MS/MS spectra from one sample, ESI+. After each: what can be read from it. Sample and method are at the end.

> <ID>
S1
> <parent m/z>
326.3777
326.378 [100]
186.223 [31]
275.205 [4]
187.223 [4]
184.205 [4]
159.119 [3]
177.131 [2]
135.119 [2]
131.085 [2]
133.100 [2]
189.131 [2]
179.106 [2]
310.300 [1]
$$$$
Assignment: Tentatively Didecyl-dimethylammonium, CCCCCCCCCC[N+](C)(C)CCCCCCCCCC or a related isomer (C22H48N, [M]+). tR 410 s.
Chance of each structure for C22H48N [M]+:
Didecyl-dimethylammonium, CCCCCCCCCC[N+](C)(C)CCCCCCCCCC (0.57)
other (0.43)
Peaks:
326.378: C22H48N+ (precursor)
186.223: C12H28N+ (C10H20 lost)

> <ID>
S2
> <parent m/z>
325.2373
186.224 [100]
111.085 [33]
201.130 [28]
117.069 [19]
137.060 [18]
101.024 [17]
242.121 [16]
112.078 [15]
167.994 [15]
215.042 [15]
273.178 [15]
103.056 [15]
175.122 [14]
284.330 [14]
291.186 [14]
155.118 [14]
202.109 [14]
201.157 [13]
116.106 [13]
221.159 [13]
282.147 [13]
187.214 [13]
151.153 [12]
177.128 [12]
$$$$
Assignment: Ion formula probably C19H33O4+. The call may need more than this one scan. Much of the strong signal is not assigned to this ion. tR 412 s.

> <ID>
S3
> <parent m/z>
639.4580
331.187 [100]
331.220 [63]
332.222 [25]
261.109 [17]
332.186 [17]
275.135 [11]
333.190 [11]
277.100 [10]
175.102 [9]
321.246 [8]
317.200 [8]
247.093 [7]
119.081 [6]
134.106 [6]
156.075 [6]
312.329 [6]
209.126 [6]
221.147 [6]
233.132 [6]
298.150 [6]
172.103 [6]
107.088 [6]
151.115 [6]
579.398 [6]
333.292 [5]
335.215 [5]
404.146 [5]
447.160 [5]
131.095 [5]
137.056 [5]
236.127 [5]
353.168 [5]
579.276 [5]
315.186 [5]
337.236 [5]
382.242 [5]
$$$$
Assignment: Ion formula probably C38H64NaO6+. A better scan would help confirm this. tR 430 s.

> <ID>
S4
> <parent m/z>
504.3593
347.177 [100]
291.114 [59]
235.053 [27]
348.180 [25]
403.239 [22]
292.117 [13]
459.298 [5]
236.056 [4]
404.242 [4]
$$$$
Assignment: Tentatively bis(2,4-ditert-butylphenyl) ethyl phosphite, CCOP(Oc1ccc(C(C)(C)C)cc1C(C)(C)C)Oc1ccc(C(C)(C)C)cc1C(C)(C)C (C30H47O3P, [M+NH4]+). A better scan would help confirm this. tR 510 s.
Chance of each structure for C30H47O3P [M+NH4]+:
bis(2,4-ditert-butylphenyl) ethyl phosphite, CCOP(Oc1ccc(C(C)(C)C)cc1C(C)(C)C)Oc1ccc(C(C)(C)C)cc1C(C)(C)C (0.58)
other (0.42)
Peaks:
403.239: C24H36O3P+ (C6H15N lost)
347.177: C20H28O3P+ (C10H23N lost)
291.114: C16H20O3P+
235.053: C12H12O3P+

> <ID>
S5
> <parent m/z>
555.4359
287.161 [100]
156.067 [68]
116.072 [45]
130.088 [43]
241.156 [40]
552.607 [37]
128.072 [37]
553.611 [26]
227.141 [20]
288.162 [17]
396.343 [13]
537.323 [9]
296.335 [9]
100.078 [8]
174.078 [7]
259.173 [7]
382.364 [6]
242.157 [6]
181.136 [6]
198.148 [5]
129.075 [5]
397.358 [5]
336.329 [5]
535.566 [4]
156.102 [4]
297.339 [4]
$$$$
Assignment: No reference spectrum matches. No formula scored well. Low-mass fragments fit 156.067 C7H10NO3+, 130.088 C6H12NO2+, 116.072 C5H10NO2+. tR 528 s.

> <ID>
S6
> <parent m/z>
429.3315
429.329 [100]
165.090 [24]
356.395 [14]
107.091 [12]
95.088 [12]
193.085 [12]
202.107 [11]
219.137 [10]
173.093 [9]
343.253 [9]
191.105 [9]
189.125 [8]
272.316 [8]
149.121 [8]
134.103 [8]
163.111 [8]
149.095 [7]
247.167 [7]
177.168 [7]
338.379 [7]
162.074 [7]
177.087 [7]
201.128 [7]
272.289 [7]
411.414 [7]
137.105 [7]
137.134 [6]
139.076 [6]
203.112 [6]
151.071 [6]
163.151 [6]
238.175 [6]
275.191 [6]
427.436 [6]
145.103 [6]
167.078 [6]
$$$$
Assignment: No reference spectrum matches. No formula scored well. Low-mass fragments fit 145.103 C11H13+, 137.134 C10H17+. tR 545 s.

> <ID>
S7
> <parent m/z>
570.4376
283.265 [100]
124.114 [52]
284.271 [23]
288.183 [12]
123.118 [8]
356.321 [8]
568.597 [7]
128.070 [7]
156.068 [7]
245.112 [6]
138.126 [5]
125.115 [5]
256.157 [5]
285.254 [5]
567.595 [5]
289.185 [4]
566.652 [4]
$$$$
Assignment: Ion formula probably C32H60NO7+. A better scan would help confirm this. tR 553 s.
Peaks:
288.183: C14H26NO5+
283.265: C18H35O2+
123.118: C9H15+

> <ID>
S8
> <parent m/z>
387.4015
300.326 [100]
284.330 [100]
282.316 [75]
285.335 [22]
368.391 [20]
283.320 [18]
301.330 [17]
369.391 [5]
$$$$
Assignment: Ion formula probably C24H52NO2+. What was isolated is the M+1 isotope of that ion. tR 560 s.

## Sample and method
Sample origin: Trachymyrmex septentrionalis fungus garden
Acquired on: maXis
Study design: Fungus garden of the leafcutter-like ant Trachymyrmex septentrionalis was deconstructed into fungus garden samples, corn flour substrate, ant trash and ants. Extracts were profiled by LC-MS/MS to map the chemistry of each component.
Extract: dichloromethane:methanol 2:1
Material: fungus garden
Method: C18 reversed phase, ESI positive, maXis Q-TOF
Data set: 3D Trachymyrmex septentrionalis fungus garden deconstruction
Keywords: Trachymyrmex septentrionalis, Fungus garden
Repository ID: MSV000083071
